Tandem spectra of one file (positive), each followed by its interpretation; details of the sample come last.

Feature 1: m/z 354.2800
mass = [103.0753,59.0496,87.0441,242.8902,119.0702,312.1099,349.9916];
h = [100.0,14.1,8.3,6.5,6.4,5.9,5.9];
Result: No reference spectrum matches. No formula scored well. tR 337 s.

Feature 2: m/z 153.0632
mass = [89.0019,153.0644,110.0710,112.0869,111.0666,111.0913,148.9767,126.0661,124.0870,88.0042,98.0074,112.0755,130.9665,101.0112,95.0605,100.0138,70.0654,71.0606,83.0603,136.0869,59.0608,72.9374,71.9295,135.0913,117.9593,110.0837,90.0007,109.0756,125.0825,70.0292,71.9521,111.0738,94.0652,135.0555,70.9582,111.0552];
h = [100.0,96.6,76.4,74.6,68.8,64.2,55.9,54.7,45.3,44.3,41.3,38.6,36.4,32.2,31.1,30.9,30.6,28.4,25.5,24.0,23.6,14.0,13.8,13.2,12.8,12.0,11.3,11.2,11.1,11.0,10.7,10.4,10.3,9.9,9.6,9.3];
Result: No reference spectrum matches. No formula scored well. tR 341 s.

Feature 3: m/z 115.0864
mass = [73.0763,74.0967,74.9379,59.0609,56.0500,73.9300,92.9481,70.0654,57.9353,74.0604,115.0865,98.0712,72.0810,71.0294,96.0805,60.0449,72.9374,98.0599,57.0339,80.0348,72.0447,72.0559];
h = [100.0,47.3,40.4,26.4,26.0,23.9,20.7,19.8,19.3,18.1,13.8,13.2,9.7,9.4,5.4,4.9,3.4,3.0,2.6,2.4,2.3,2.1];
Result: Ion formula probably C5H11N2O+. The call may need more than this one scan. Confidence 0.84. tR 342 s.
Candidates for C5H10N2O [M+H]+, with the chance of each: N-(1-aminopropylidene)acetamide, CCC(N)=NC(C)=O, p=9% | N-ethanimidoyl-N-methylacetamide, CC(=N)N(C)C(C)=O, p=4% | none of these, p=87%
Fragment ions: m/z 115.0865 C5H11N2O+ (precursor) | m/z 74.0604 C3H8NO+ (loss of C2H3N) | m/z 73.0763 C3H9N2+ (loss of C2H2O) | m/z 72.0810 C4H10N+ (loss of HNCO) | m/z 70.0654 C4H8N+ (loss of CH3NO) | m/z 60.0449 C2H6NO+ (loss of C3H5N) | m/z 59.0609 C2H7N2+ (loss of C3H4O) | m/z 56.0500 C3H6N+ (loss of C2H5NO)

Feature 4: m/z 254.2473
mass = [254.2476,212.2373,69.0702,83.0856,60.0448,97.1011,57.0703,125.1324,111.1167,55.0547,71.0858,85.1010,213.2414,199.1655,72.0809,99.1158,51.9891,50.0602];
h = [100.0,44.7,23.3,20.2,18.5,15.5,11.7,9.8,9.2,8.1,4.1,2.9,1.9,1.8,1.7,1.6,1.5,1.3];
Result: C16H32NO+; most likely C16H31NO as [M+H]+. No structure assigned. Confidence 0.81. tR 345 s.
Fragment ions: m/z 254.2476 C16H32NO+ (precursor) | m/z 212.2373 C14H30N+ (loss of C2H2O) | m/z 125.1324 C9H17+ (loss of C7H15NO) | m/z 111.1167 C8H15+ (loss of C8H17NO) | m/z 97.1011 C7H13+ (loss of C9H19NO) | m/z 85.1010 C6H13+ (loss of C10H19NO) | m/z 83.0856 C6H11+ (loss of C10H21NO) | m/z 71.0858 C5H11+ (loss of C11H21NO) | m/z 69.0702 C5H9+ (loss of C11H23NO) | m/z 60.0448 C2H6NO+ (loss of C14H26) | m/z 57.0703 C4H9+ (loss of C12H23NO) | m/z 55.0547 C4H7+ (loss of C12H25NO)

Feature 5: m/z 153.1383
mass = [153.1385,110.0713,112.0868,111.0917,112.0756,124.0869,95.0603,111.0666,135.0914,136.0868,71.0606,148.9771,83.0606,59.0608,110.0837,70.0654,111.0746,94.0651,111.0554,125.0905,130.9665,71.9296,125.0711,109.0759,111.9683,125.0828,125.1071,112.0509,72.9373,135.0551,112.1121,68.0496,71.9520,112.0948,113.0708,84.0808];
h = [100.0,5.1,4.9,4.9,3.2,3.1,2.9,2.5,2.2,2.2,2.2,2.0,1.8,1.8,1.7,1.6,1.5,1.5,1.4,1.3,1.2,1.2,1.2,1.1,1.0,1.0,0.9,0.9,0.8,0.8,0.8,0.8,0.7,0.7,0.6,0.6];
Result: Composition C9H17N2+; not identified further. tR 346 s.

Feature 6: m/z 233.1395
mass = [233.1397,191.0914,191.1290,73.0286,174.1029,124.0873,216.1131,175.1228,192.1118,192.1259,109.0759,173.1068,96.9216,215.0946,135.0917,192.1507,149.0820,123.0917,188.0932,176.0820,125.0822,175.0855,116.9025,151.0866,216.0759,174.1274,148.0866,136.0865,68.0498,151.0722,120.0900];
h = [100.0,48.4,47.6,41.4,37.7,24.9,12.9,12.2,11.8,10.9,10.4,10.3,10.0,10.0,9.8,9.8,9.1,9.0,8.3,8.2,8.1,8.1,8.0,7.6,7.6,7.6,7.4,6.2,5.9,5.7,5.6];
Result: Ion formula probably C12H17N4O+. Confidence 0.80. tR 347 s.
Fragment ions: m/z 233.1397 C12H17N4O+ (precursor) | m/z 216.1131 C12H14N3O+ (loss of NH3) | m/z 192.1259 C11H16N2O+• | m/z 191.1290 C10H15N4+ (loss of C2H2O) | m/z 176.0820 C9H10N3O+ (loss of C3H7N) | m/z 175.1228 C11H15N2+ (loss of CH2N2O) | m/z 174.1029 C10H12N3+ (loss of C2H5NO) | m/z 173.1068 C11H13N2+ (loss of CH4N2O) | m/z 151.0866 C8H11N2O+ (loss of C4H6N2) | m/z 149.0820 C7H9N4+ (loss of C5H8O) | m/z 148.0866 C8H10N3+ (loss of C4H7NO) | m/z 136.0865 C7H10N3+ (loss of C5H7NO) | m/z 135.0917 C8H11N2+ (loss of C4H6N2O) | m/z 125.0822 C5H9N4+ (loss of C7H8O) | m/z 124.0873 C6H10N3+ (loss of C6H7NO) | m/z 123.0917 C7H11N2+ (loss of C5H6N2O) | m/z 109.0759 C6H9N2+ (loss of C6H8N2O) | m/z 68.0498 C4H6N+ (loss of C8H11N3O)

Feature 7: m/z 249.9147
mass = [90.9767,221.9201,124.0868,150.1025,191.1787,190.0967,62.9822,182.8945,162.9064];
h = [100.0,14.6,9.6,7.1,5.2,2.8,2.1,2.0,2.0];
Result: Reads as inorganic or metal-containing ion. Confidence 0.80. tR 348 s.

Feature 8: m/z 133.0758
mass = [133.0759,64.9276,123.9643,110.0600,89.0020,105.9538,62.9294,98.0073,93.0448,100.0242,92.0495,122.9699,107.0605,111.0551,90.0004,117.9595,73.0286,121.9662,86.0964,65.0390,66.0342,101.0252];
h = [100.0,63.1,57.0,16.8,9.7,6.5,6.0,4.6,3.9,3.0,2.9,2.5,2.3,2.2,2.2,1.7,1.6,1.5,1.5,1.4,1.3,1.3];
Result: Ion formula probably C8H9N2+. The call may need more than this one scan. Much of the strong signal is not assigned to this ion. tR 349 s.

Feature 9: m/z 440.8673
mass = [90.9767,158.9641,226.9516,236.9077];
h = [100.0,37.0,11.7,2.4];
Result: Reads as inorganic or metal-containing ion. Confidence 0.80. tR 349 s.

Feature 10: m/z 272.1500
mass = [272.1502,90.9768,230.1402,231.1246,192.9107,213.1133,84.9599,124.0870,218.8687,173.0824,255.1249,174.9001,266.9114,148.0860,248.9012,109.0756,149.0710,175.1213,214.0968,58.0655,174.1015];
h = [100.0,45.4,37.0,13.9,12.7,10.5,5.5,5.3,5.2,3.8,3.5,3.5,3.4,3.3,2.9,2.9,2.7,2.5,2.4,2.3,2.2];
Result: Ion formula probably C14H18N5O+. Another ion of the same compound would help confirm this. tR 350 s.

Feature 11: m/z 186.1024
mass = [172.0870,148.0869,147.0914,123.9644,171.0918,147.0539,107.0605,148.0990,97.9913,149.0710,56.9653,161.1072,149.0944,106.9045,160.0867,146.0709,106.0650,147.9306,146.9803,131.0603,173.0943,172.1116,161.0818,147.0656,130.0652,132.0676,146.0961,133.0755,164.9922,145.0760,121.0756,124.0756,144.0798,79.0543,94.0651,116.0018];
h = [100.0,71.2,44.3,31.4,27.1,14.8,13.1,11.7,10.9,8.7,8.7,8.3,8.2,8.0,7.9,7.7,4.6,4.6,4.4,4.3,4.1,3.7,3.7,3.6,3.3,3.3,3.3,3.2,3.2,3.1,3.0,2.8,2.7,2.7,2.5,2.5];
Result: Ion formula probably C11H12N3+. May be an in-source fragment. Confidence 0.79. tR 350 s.
Fragment ions: m/z 172.0870 C10H10N3+ (loss of CH2) | m/z 160.0867 C9H10N3+ (loss of C2H2) | m/z 148.0869 C8H10N3+ (loss of C3H2) | m/z 147.0914 C9H11N2+ (loss of C2HN) | m/z 146.0709 C8H8N3+ (loss of C3H4) | m/z 131.0603 C8H7N2+ (loss of C3H5N) | m/z 107.0605 C6H7N2+ (loss of C5H5N) | m/z 106.0650 C7H8N+ (loss of C4H4N2)

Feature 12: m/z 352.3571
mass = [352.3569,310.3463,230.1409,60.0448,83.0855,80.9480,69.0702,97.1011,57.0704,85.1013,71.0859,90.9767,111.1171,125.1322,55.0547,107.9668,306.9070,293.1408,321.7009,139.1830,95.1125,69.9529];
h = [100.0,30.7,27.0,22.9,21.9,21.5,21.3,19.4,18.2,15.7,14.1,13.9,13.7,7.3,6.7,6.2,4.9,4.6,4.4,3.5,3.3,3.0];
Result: Ion formula probably C23H46NO+. Confidence 0.79. tR 351 s.
Fragment ions: m/z 352.3569 C23H46NO+ (precursor) | m/z 310.3463 C21H44N+ (loss of C2H2O) | m/z 125.1322 C9H17+ | m/z 111.1171 C8H15+ | m/z 97.1011 C7H13+ | m/z 85.1013 C6H13+ | m/z 83.0855 C6H11+ | m/z 71.0859 C5H11+ | m/z 69.0702 C5H9+ | m/z 60.0448 C2H6NO+ | m/z 57.0704 C4H9+ | m/z 55.0547 C4H7+

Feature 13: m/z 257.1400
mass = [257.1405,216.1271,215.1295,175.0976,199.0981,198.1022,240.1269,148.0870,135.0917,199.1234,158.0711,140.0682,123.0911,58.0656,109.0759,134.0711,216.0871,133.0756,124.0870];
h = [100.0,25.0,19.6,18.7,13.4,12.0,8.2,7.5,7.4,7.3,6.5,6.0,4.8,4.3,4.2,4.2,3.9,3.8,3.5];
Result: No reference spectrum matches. No formula scored well. Precursor loses C2H2O to 215.1295. tR 351 s.

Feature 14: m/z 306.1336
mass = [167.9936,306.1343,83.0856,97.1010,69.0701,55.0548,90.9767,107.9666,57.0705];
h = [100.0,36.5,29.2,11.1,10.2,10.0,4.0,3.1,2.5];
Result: Ion formula probably C17H24NS2+. Confidence 0.51. tR 352 s.
Fragment ions: m/z 306.1343 C17H24NS2+ (precursor) | m/z 167.9936 C7H6NS2+ (loss of C10H18) | m/z 97.1010 C7H13+ | m/z 83.0856 C6H11+ | m/z 69.0701 C5H9+ | m/z 55.0548 C4H7+

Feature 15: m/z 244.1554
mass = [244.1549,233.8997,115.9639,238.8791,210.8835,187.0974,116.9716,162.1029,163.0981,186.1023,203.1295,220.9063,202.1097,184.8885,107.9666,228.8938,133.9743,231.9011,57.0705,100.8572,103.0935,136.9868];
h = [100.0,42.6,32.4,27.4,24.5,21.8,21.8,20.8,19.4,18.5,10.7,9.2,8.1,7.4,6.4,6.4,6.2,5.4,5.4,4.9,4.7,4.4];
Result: Ion formula probably C13H18N5+. Another ion of the same compound would help confirm this. tR 355 s.

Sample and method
MS platform: Q Exactive
Study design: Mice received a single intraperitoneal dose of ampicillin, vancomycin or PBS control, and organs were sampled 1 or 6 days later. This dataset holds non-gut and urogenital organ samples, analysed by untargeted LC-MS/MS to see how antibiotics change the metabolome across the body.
Run type: blank
Project: ABX 3D Mouse Plates 22-28
Accession: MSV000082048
